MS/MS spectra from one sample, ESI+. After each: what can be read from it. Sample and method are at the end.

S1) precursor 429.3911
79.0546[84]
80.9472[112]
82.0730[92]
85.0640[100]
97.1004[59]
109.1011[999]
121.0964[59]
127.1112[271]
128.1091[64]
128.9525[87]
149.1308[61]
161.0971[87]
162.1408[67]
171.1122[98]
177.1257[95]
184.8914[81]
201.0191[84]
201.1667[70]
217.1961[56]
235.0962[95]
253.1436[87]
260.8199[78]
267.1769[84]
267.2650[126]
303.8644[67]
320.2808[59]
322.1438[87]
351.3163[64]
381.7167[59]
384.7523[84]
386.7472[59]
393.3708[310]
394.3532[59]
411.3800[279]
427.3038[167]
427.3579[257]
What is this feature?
Mass differences fit H2O to 411.3800, 2 H2O to 393.3708. Low-mass fragments fit 121.0964 C4H13N2O2+, 109.1011 C8H13+, 79.0546 C6H7+. Formula candidates: C22H49N6O2+ (score 0.34, explains 45%). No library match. Retention time: 11.4 min.

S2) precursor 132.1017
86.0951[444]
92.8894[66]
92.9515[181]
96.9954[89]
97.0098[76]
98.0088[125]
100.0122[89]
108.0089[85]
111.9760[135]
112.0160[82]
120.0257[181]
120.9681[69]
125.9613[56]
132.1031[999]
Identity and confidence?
Composition C6H14NO2+; not identified further. Retention time: 11.4 min.

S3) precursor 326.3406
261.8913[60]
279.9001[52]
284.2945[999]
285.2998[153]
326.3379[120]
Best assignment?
Ion formula probably C21H44NO+. This scan alone may not settle the call. Retention time: 11.5 min.
Annotated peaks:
- 284.2945 = C18H38NO+ (loss of C3H6)
- 326.3379 = C21H44NO+ precursor

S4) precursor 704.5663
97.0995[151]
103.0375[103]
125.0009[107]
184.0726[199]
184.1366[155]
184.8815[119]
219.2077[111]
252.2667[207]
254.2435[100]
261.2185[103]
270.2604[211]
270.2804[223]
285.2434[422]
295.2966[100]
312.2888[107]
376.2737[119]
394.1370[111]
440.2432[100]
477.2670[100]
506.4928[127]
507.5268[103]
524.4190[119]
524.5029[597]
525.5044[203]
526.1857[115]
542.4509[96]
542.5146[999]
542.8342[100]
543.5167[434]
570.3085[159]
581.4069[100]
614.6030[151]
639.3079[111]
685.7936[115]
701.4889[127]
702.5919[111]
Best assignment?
Tentatively the lipid HexCer 33:0;O3 (C39H77NO9, [M+H]+). Retention time: 11.5 min.

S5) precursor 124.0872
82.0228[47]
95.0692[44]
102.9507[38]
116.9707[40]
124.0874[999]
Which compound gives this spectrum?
Ion formula probably C6H10N3+. This scan alone may not settle the call. Retention time: 11.5 min.

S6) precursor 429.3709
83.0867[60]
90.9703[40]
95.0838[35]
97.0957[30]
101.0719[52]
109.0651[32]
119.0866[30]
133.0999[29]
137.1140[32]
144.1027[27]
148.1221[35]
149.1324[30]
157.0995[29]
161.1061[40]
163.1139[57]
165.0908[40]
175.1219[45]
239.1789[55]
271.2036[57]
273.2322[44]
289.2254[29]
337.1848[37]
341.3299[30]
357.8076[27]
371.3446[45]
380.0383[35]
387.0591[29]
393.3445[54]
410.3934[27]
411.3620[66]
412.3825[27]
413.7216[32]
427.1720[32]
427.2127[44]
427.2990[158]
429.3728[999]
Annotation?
Ion formula probably C29H49O2+. This scan alone may not settle the call. Retention time: 11.5 min.

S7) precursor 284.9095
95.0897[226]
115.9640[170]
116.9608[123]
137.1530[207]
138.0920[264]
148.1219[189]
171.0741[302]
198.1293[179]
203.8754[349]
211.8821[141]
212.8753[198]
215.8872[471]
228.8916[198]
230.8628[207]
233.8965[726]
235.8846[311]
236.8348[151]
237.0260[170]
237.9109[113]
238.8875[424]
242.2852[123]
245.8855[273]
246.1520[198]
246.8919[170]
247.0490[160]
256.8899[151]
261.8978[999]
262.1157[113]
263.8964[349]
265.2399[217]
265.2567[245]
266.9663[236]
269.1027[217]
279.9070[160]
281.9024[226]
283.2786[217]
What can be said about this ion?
Reads as inorganic or metal-containing ion. Retention time: 11.7 min.

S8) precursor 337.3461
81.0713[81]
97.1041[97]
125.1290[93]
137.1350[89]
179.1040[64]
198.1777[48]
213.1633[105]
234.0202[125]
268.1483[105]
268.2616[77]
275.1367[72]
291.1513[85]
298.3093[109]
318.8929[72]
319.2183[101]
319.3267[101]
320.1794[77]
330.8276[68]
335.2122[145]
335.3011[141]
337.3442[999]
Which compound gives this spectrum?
Ion formula probably C23H45O+. This scan alone may not settle the call. Retention time: 11.8 min.

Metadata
Organism or sample type: Mus musculus
Acquired on: maXis
Run details: treatment: saline control; material: cecum
Dataset: CalTech murine model autism study
Keywords: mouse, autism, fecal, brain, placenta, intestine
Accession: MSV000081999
